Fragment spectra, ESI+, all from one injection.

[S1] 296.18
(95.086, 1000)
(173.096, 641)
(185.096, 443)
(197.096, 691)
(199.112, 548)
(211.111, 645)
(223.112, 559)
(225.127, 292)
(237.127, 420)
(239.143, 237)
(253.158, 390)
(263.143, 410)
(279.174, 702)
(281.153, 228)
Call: Small ions: 95.086 C7H11+. No confident formula. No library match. tR 3.8 min.

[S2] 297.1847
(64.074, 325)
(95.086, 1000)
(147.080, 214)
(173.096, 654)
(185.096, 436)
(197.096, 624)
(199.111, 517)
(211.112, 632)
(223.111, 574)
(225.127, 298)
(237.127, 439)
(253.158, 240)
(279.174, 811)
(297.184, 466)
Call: Small ions: 95.086 C7H11+. No confident formula. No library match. tR 3.8 min.

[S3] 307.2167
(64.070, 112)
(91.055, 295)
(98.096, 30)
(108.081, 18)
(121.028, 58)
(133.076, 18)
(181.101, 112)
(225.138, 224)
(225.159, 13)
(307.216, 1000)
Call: Small ions: 133.076 C8H9N2+, 108.081 C7H10N+, 98.096 C6H12N+, 91.055 C7H7+. Possible markers: 91.055 (benzyl or tropylium). No confident formula. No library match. tR 3.9 min.

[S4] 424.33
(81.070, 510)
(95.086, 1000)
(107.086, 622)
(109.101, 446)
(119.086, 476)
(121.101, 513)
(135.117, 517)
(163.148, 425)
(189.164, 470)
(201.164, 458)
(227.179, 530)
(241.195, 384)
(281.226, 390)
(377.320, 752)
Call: Best ion formula, uncertain: C29H43O2+. What was isolated is the M+1 isotope of that ion. tR 3.9 min.

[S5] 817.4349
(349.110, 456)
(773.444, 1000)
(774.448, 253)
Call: No confident formula. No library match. tR 3.9 min.

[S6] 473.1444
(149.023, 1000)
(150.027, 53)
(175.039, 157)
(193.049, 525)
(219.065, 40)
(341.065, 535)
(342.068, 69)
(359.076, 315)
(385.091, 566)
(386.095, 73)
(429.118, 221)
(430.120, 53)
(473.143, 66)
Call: No confident formula. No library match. tR 4.0 min.

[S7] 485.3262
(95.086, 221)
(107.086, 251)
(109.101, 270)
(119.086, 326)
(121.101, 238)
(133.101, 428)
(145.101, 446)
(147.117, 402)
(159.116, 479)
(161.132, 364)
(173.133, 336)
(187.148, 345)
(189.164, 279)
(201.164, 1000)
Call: Small ions: 173.133 C13H17+, 161.132 C12H17+, 147.117 C11H15+, 145.101 C11H13+, 119.086 C9H11+, 109.101 C8H13+, 107.086 C8H11+, 95.086 C7H11+. No confident formula. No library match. tR 4.0 min.

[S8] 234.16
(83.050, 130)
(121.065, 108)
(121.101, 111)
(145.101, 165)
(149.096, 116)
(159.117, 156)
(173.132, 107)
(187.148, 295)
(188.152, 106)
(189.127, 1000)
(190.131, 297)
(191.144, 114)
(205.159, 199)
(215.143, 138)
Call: Small ions: 173.132 C13H17+, 159.117 C12H15+, 145.101 C11H13+, 121.065 C8H9O+, 83.050 C5H7O+. No confident formula. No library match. tR 4.1 min.

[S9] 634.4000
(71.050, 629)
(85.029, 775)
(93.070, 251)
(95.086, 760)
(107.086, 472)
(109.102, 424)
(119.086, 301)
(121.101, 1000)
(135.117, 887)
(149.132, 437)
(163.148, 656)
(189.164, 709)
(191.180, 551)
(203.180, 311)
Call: Small ions: 163.148 C12H19+, 149.132 C11H17+, 119.086 C9H11+, 109.102 C8H13+, 107.086 C8H11+, 95.086 C7H11+, 93.070 C7H9+, 85.029 C4H5O2+, 71.050 C4H7O+. No confident formula. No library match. tR 4.1 min.

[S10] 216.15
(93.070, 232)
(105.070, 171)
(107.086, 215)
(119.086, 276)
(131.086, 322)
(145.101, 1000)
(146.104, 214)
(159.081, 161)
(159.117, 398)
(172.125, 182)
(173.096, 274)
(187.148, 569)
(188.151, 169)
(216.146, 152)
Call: Small ions: 159.117 C12H15+, 145.101 C11H13+, 131.086 C10H11+, 119.086 C9H11+, 107.086 C8H11+, 105.070 C8H9+, 93.070 C7H9+. No confident formula. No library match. tR 4.1 min.

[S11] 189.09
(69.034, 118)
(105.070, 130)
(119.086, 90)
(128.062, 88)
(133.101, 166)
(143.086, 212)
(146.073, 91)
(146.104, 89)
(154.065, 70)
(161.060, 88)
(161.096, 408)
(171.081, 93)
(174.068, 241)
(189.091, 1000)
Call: Small ions: 143.086 C11H11+, 119.086 C9H11+, 105.070 C8H9+, 69.034 C4H5O+. No confident formula. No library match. tR 4.1 min.

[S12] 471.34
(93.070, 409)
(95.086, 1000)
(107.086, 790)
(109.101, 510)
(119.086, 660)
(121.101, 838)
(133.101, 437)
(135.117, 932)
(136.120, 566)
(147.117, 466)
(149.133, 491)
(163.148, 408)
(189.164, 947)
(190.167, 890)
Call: Small ions: 163.148 C12H19+, 149.133 C11H17+, 147.117 C11H15+, 119.086 C9H11+, 109.101 C8H13+, 107.086 C8H11+, 95.086 C7H11+, 93.070 C7H9+. No confident formula. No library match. tR 4.2 min.

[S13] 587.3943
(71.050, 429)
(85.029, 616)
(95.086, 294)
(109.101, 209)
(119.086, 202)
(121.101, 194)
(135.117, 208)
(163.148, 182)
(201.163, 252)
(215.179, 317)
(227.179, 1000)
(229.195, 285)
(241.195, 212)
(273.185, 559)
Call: Small ions: 119.086 C9H11+, 109.101 C8H13+, 95.086 C7H11+, 85.029 C4H5O2+, 71.050 C4H7O+. No confident formula. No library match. tR 4.2 min.

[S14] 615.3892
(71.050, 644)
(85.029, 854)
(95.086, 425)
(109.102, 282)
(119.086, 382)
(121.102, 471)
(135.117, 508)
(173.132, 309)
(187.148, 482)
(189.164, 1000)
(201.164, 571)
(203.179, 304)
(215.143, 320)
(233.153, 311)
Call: Small ions: 173.132 C13H17+, 119.086 C9H11+, 109.102 C8H13+, 95.086 C7H11+, 85.029 C4H5O2+, 71.050 C4H7O+. No confident formula. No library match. tR 4.2 min.

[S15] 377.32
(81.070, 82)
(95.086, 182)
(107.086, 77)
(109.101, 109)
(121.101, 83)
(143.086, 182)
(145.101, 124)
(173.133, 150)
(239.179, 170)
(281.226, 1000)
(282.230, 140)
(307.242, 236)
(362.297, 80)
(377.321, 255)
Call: Small ions: 173.133 C13H17+, 145.101 C11H13+, 143.086 C11H11+, 109.101 C8H13+, 107.086 C8H11+, 95.086 C7H11+, 81.070 C6H9+. No confident formula. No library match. tR 4.2 min.

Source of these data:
Organism or sample type: Euphorbiaceae
Instrument: Q-Exactive Plus
Preparation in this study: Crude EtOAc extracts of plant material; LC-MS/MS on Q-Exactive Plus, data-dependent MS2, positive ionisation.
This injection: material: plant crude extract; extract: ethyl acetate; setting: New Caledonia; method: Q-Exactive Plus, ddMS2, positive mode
Project: New Caledonian Euphorbiaceae part2
